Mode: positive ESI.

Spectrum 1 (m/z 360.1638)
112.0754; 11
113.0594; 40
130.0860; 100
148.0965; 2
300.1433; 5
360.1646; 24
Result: Candidate ion formulas, none certain: C16H26NO8+ (score 0.63, explains 100%). Under C16H26NO8+: assigned ions: 300.1433 C14H22NO6+, 113.0594 C6H9O2+. Observed at 3.8 min.

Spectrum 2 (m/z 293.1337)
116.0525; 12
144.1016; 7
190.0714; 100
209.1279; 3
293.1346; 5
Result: Candidate ion formulas, none certain: C12H25N2O2S2+ (score 0.47, explains 85%). Small ions: 144.1016 C7H14NO2+. Observed at 5.9 min.

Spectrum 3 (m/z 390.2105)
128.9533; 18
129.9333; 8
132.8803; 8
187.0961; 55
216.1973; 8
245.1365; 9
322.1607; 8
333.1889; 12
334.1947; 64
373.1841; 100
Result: Composition C18H32NO8+; not identified further. This scan alone may not settle the call. Confidence 0.91. Observed at 6.7 min.
Assigned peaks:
  m/z 187.0961 C9H15O4+
  m/z 333.1889 C16H29O7+ loss of C2H3NO
  m/z 373.1841 C18H29O8+ loss of NH3

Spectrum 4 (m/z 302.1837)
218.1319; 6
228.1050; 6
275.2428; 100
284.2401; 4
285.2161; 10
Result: Best ion formula, uncertain: C17H24N3O2+. This scan alone may not settle the call. Much of the strong signal is not assigned to this ion. Observed at 7.5 min.

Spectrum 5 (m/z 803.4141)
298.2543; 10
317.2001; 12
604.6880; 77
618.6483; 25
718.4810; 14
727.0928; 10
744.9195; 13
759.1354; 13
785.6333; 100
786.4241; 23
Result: Best ion formula, uncertain: C41H64NaO14+. Much of the strong signal is not assigned to this ion. Observed at 10.0 min.

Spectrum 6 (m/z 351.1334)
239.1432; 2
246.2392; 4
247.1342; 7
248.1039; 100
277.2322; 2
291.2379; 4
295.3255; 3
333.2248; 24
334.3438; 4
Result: Candidate ion formulas, none certain: C18H24O5P+ (score 0.13, explains 32%). Observed at 11.5 min.

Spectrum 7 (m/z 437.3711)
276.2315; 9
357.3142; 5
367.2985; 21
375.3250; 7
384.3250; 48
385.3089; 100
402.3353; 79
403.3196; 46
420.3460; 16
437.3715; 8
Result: Candidate ion formulas, none certain: C26H49N2O3+ (score 0.90, explains 70%). If right, neutral C26H48N2O3, [M+H]+. Under C26H49N2O3+: peaks explained: 420.3460 C26H46NO3+, 402.3353 C26H44NO2+, 384.3250 C26H42NO+, 375.3250 C25H43O2+, 357.3142 C25H41O+, 276.2315 C18H30NO+. Losses from the precursor: NH3 to 420.3460, H2O + NH3 to 402.3353. Observed at 13.5 min.

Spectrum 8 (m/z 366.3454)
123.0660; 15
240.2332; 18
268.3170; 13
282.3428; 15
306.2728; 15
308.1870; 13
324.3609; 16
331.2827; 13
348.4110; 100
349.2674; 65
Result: Small ions: 123.0660 C5H7N4+. Observed at 26.3 min.

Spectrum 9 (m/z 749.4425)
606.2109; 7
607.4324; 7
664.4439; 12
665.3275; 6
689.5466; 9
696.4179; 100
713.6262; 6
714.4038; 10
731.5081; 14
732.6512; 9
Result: Best ion formula, uncertain: C41H65O12+. Observed at 26.7 min.

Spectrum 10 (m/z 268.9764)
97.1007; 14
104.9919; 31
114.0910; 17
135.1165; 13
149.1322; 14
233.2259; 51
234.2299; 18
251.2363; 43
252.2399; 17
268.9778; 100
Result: Not annotated. Observed at 31.0 min.

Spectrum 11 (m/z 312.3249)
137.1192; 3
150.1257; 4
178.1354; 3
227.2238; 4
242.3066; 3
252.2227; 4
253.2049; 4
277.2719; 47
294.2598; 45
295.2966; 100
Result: Best ion formula, uncertain: C20H42NO+. This scan alone may not settle the call. Observed at 31.6 min.

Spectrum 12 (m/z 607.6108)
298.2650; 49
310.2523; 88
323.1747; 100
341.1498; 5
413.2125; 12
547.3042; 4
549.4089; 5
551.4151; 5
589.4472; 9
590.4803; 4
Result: Candidate ion formulas, none certain: C39H79N2O2+ (score 0.21, explains 49%). Observed at 31.9 min.

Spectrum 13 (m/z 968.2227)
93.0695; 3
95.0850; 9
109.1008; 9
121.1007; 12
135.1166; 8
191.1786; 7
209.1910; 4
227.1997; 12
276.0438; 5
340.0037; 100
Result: Small ions: 135.1166 C10H15+, 121.1007 C9H13+, 109.1008 C8H13+, 95.0850 C7H11+. Observed at 32.3 min.

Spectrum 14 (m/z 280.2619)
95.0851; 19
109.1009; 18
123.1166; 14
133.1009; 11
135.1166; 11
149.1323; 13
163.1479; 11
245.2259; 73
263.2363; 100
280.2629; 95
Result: Probably FA 18:2 amide, C18H33NO, as [M+H]+. Confidence 0.77. Observed at 39.5 min.
Assigned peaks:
  m/z 95.0851 C7H11+
  m/z 109.1009 C8H13+
  m/z 123.1166 C9H15+
  m/z 133.1009 C10H13+
  m/z 135.1166 C10H15+
  m/z 149.1323 C11H17+
  m/z 163.1479 C12H19+
  m/z 245.2259 C18H29+ loss of H2O + NH3
  m/z 263.2363 C18H31O+ loss of NH3
  m/z 280.2629 precursor

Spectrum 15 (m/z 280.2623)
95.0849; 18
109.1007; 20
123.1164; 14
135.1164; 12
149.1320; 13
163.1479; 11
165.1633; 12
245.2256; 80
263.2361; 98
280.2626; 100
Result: Probably FA 18:2 amide, C18H33NO, as [M+H]+. Confidence 0.75. Observed at 44.0 min.
Assigned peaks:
  m/z 95.0849 C7H11+
  m/z 109.1007 C8H13+
  m/z 123.1164 C9H15+
  m/z 135.1164 C10H15+
  m/z 149.1320 C11H17+
  m/z 163.1479 C12H19+
  m/z 165.1633 C12H21+
  m/z 245.2256 C18H29+ loss of H2O + NH3
  m/z 263.2361 C18H31O+ loss of NH3
  m/z 280.2626 precursor

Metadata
Source: Homo sapiens
Acquired on: LTQ Orbitrap Velos
Study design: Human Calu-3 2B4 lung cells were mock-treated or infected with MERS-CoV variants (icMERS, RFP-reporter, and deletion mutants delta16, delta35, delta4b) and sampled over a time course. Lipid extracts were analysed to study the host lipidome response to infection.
Sample: method: lipidomics, positive mode; treatment: MERS-CoV delta35 mutant infection; material: Calu-3 2B4 cells; time: 3 hours
Study: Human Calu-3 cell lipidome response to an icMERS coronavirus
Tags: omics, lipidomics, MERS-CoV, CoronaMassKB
